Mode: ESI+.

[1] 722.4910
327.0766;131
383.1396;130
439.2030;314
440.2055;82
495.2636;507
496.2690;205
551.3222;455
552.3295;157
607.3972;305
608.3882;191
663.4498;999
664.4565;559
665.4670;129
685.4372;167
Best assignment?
Tentative composition C44H69NO5P+. It comes off at 566 s.
Fragment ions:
- 665.4670 = C42H66O4P+ (C2H3NO lost)
- 663.4498 = C42H64O4P+ (C2H5NO lost)
- 608.3882 = C37H55NO4P+
- 607.3972 = C38H56O4P+
- 552.3295 = C33H47NO4P+
- 551.3222 = C34H48O4P+
- 495.2636 = C30H40O4P+
- 439.2030 = C26H32O4P+

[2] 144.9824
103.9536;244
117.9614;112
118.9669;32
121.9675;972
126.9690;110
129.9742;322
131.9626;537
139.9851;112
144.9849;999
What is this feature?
Likely iron adduct ion: FeC3H7NO2+. It comes off at 583 s.

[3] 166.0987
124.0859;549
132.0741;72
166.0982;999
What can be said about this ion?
C8H12N3O+; most likely C8H11N3O as [M+H]+. No structure assigned. This scan alone may not settle the call. It comes off at 590 s.
Fragment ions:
- 166.0982 = C8H12N3O+ precursor
- 124.0859 = C6H10N3+ (C2H2O lost)

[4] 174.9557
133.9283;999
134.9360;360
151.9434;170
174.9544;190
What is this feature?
Likely inorganic or metal-containing ion. This scan alone may not settle the call. It comes off at 556 s.

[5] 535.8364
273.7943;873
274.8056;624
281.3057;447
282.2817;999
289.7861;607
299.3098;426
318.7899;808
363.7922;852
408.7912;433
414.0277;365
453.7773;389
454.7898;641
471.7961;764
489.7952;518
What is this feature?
Losses from the precursor: C2H6O to 489.7952. No confident formula. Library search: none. It comes off at 565 s.

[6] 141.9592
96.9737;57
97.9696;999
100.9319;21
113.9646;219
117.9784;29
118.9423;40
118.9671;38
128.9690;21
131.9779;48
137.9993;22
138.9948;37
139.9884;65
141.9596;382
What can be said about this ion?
Likely inorganic or metal-containing ion. It comes off at 598 s.

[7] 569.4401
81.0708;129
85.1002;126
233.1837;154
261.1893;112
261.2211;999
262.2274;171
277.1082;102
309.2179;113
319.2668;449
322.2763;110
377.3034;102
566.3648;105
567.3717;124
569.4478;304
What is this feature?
Fragments with one fitting formula: 85.1002 C6H13+, 81.0708 C6H9+. No confident formula. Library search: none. It comes off at 488 s.

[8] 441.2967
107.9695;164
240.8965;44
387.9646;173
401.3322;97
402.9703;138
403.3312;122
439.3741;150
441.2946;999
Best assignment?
The ion is C26H42NaO4+. This ion alone may not settle the call. It comes off at 526 s.

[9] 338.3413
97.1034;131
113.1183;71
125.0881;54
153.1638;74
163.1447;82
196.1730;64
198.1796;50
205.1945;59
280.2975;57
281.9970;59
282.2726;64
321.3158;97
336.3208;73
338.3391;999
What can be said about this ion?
Tentative composition C22H44NO+. This scan alone may not settle the call. It comes off at 539 s.

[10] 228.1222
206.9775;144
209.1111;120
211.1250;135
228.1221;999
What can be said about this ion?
Tentative composition C9H19NNaO4+. This ion alone may not settle the call. It comes off at 491 s.

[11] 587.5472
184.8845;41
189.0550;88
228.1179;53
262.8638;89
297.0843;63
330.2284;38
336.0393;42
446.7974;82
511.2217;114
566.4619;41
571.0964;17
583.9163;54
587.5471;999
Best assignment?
The ion is C36H72N2NaO2+. This ion alone may not settle the call. It comes off at 514 s.

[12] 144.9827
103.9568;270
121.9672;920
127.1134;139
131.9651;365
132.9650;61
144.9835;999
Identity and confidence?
Likely chromium adduct ion: CrC2H7NO3+. It comes off at 508 s.

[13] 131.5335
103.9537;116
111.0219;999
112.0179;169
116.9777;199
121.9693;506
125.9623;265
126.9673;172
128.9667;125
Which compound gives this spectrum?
Likely inorganic or metal-containing ion. This scan alone may not settle the call. It comes off at 584 s.

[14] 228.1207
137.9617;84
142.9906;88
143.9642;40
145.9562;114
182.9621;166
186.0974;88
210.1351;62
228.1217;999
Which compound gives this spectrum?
Tentative composition C9H19NNaO4+. This ion alone may not settle the call. It comes off at 593 s.

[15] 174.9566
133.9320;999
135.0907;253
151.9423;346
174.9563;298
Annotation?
Likely inorganic or metal-containing ion. This scan alone may not settle the call. It comes off at 582 s.

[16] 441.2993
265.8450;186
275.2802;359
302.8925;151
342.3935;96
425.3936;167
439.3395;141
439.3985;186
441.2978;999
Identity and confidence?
Tentative composition C26H42NaO4+. This ion alone may not settle the call. Some main peaks are unassigned, so the spectrum may be mixed. It comes off at 527 s.

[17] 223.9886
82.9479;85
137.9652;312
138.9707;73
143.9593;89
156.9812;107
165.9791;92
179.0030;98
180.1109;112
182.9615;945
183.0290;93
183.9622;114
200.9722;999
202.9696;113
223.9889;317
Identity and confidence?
Likely inorganic or metal-containing ion. This scan alone may not settle the call. It comes off at 595 s.

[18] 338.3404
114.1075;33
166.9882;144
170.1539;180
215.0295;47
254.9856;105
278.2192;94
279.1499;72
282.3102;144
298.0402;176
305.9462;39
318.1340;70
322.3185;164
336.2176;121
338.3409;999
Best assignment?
The ion is C22H44NO+. This scan alone may not settle the call. It comes off at 569 s.

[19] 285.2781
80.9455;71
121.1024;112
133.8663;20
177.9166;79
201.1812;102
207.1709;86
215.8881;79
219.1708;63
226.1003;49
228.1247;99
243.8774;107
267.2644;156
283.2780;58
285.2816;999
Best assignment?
Tentative composition C18H37O2+. This scan alone may not settle the call. It comes off at 493 s.

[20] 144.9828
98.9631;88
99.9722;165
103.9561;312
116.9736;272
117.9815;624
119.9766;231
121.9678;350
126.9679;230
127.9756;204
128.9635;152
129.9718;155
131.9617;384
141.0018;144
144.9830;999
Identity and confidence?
Tentative composition C5H2N2NaS+. Some main peaks are unassigned, so the spectrum may be mixed. It comes off at 598 s.

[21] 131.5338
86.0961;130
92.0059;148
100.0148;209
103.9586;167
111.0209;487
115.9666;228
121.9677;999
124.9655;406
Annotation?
Likely inorganic or metal-containing ion. This scan alone may not settle the call. It comes off at 594 s.

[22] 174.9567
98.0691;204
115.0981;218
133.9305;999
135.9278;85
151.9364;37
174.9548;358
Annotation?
Likely inorganic or metal-containing ion. This scan alone may not settle the call. It comes off at 565 s.

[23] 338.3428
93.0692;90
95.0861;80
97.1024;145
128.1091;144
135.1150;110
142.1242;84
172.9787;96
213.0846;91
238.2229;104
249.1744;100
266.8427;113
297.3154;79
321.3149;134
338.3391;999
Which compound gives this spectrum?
Tentative composition C22H44NO+. It comes off at 534 s.

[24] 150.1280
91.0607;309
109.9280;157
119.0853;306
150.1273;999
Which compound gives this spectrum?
The ion is C10H16N+. It comes off at 586 s.

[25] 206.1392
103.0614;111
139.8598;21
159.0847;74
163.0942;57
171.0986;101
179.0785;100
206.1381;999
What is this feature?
Tentative composition C9H20NO4+. This scan alone may not settle the call. It comes off at 493 s.

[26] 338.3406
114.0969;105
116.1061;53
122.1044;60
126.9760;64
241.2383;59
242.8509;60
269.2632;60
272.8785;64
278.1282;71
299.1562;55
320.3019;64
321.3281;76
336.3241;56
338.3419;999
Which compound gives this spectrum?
Tentative composition C22H44NO+. This scan alone may not settle the call. It comes off at 532 s.

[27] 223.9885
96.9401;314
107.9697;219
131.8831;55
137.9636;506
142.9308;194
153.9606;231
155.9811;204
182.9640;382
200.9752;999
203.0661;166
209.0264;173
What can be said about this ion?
Likely inorganic or metal-containing ion. This scan alone may not settle the call. It comes off at 512 s.

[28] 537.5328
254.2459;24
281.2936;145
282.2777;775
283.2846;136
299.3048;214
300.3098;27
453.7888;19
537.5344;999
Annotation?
[M+H]+ of C34H68N2O2; a weak lead is N-[2-(hexadecanoylamino)ethyl]hexadecanamide, CCCCCCCCCCCCCCCC(=O)NCCNC(=O)CCCCCCCCCCCCCCC or something close to it. It comes off at 529 s.
Ranked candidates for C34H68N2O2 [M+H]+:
- N-[2-(hexadecanoylamino)ethyl]hexadecanamide, CCCCCCCCCCCCCCCC(=O)NCCNC(=O)CCCCCCCCCCCCCCC 0.68
- something else 0.32
Fragment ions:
- 537.5344 = C34H69N2O2+ precursor
- 299.3048 = C18H39N2O+
- 282.2777 = C18H36NO+
- 281.2936 = C18H37N2+

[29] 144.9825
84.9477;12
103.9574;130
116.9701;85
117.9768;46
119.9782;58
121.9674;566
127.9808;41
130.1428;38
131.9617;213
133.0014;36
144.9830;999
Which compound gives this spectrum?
Likely inorganic or metal-containing ion. It comes off at 578 s.

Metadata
Species: Homo sapiens
MS platform: maXis
Preparation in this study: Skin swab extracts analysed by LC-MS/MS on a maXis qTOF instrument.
Material: skin swab extract
Study: skin swabs
